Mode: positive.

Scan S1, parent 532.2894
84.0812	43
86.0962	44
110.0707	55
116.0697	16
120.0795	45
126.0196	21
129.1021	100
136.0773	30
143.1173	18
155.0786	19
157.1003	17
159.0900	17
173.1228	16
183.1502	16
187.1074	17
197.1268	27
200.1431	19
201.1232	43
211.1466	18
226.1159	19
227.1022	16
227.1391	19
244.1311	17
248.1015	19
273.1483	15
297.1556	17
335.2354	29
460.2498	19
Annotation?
Ion C26H46NO8S+, likely [M+H]+ of C26H45NO8S; structure open. Likely class: Steroids and steroid derivatives. A better scan would help confirm this. (p = 0.88). Observed at 3.9 min.

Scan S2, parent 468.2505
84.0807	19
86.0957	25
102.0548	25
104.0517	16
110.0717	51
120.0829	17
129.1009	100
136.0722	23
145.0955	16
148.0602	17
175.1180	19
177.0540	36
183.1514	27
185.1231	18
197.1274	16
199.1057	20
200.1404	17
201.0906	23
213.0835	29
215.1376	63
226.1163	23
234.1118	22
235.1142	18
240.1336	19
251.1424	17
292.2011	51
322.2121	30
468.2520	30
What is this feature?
[M+H]+ of C26H33N3O5; a weak lead is COc1cc(C=CC(=O)NCCCCNCCCNC(=O)C=Cc2ccc(O)cc2)ccc1O or something close to it. A better scan would help confirm this. (p = 0.51). Observed at 3.8 min.
Ranked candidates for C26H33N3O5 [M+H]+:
COc1cc(C=CC(=O)NCCCCNCCCNC(=O)C=Cc2ccc(O)cc2)ccc1O 5%
COc1cc(C=CC(=O)NCCCNCCCCNC(=O)C=Cc2ccc(O)cc2)ccc1O 4%
COc1cc(C=CC(=O)N(CCCCN)CCCNC(=O)C=Cc2ccc(O)cc2)ccc1O 3%
COc1cc(C=CC(=O)N(CCCN)CCCCNC(=O)C=Cc2ccc(O)cc2)ccc1O 3%
none of these 85%

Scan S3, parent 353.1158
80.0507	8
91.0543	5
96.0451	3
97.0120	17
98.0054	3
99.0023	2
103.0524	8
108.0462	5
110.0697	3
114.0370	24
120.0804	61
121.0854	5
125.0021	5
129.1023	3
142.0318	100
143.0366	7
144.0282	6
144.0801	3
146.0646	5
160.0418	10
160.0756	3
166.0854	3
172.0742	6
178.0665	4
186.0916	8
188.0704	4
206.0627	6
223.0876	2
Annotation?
Fragment formulas: 160.0418 C6H10NO2S+, 142.0318 C6H8NOS+, 120.0804 C8H10N+, 114.0370 C5H8NS+, 97.0120 CH5O5+, 80.0507 C5H6N+. Ion C16H21N2O5S+, likely [M+H]+ of C16H20N2O5S; structure open. Likely class: Carboxylic acids and derivatives. (p = 0.86). Observed at 3.8 min.

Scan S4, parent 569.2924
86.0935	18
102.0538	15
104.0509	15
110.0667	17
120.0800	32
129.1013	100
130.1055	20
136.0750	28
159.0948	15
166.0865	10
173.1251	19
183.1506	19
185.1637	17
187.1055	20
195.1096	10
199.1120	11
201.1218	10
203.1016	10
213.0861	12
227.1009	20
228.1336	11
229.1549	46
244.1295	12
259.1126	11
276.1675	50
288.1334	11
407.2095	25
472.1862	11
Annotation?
Fragments with one fitting formula: 102.0538 C4H8NO2+. Observed at 3.9 min.

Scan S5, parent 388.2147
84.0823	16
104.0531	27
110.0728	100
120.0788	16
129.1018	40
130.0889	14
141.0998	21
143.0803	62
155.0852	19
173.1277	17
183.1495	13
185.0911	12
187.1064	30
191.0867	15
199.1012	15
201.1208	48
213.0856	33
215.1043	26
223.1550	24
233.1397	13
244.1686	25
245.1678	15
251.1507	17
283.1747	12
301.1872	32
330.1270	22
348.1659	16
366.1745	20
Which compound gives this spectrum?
Fragments with one fitting formula: 155.0852 C12H11+. Observed at 3.9 min.

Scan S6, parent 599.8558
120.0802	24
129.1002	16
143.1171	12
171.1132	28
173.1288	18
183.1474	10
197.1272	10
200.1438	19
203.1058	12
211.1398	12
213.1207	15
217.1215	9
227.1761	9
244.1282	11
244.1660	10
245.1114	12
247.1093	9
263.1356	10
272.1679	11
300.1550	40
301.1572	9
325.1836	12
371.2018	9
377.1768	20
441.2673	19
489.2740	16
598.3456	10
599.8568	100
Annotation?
No annotation. Observed at 3.9 min.

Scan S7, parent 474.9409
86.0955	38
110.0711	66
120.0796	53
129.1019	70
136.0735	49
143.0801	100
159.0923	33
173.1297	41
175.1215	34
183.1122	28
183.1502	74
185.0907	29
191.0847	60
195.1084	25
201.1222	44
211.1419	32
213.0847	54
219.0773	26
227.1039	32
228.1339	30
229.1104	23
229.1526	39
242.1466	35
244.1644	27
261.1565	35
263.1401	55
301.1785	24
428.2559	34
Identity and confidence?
Fragments with one fitting formula: 86.0955 C5H12N+. Observed at 3.9 min.

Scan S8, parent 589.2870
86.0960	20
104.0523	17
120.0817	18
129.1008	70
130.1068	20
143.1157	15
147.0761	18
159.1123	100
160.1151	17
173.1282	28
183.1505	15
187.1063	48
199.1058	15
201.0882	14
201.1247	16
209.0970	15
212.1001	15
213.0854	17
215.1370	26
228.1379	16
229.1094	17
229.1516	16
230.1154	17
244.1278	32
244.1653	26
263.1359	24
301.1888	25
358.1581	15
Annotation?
Ion formula probably C23H41N8O10+. The call may need more than this one scan. (p = 0.58). Observed at 3.8 min.

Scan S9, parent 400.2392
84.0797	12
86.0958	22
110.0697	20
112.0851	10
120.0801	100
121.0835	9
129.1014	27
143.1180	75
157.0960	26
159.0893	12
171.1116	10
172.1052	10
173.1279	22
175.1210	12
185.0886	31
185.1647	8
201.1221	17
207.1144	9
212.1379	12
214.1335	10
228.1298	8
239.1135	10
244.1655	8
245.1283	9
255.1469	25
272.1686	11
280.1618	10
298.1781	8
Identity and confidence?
Fragments with one fitting formula: 86.0958 C5H12N+, 84.0797 C5H10N+. Observed at 3.9 min.

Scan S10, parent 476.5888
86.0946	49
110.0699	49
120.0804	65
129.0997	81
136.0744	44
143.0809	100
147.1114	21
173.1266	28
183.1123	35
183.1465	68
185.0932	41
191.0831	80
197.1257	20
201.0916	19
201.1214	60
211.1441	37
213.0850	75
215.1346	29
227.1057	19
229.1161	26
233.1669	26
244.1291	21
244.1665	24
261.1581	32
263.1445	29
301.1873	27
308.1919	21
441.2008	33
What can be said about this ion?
Fragments with one fitting formula: 86.0946 C5H12N+. Observed at 3.9 min.

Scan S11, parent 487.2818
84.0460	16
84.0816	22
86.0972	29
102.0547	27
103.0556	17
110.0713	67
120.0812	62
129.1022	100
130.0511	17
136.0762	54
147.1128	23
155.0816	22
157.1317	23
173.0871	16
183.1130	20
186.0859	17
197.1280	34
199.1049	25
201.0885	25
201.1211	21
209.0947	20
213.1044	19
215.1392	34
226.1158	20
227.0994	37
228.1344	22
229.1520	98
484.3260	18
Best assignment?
Tentative formulas, best first: C24H43N2O6S+ 0.09. Fragments with one fitting formula: 102.0547 C4H8NO2+, 86.0972 C5H12N+, 84.0816 C5H10N+. Observed at 3.8 min.

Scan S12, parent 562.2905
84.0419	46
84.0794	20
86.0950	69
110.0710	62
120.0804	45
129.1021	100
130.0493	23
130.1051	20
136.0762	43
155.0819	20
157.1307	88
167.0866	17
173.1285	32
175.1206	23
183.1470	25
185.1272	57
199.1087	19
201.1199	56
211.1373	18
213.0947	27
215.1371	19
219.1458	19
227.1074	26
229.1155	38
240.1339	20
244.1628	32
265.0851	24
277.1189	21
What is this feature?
Fragments with one fitting formula: 120.0804 C8H10N+, 86.0950 C5H12N+, 84.0794 C5H10N+. Observed at 3.8 min.

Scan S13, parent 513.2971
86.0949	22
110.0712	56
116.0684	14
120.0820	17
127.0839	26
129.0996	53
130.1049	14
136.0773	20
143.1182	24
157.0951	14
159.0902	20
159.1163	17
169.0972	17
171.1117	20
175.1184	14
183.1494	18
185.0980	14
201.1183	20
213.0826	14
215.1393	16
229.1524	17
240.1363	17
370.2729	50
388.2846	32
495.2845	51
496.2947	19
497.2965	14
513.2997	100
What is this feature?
Precursor loses H2O to 495.2845. Fragments with one fitting formula: 159.1163 C12H15+, 116.0684 C5H10NO2+, 86.0949 C5H12N+. Observed at 3.9 min.

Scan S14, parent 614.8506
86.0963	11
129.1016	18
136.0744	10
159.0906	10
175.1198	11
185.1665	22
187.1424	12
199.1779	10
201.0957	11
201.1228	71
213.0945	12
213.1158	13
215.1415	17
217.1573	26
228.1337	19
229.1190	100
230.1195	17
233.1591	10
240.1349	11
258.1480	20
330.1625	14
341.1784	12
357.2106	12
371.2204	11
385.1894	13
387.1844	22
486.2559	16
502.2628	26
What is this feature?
Fragments with one fitting formula: 86.0963 C5H12N+. Observed at 3.9 min.

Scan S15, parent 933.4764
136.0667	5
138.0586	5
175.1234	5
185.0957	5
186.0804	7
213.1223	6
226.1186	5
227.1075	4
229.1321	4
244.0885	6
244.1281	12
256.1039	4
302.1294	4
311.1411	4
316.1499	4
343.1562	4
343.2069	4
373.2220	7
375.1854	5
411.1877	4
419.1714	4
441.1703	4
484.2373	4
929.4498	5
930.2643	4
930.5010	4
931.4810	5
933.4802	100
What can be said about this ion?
Ion formula probably C46H65N10O11+. This ion alone may not settle the call. (p = 0.76). Observed at 3.8 min.

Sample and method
Sample origin: Mus musculus
Acquired on: maXis
Treatment: gavage of phenylalanocholic, leucocholic and tyrosocholic acid mix
Health: healthy
Material: stomach
Extract: methanol-water (7:3)
Method: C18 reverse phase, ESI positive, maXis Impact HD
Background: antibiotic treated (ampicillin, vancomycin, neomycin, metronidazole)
Title: Antibiotic Mice All Tissue
Accession: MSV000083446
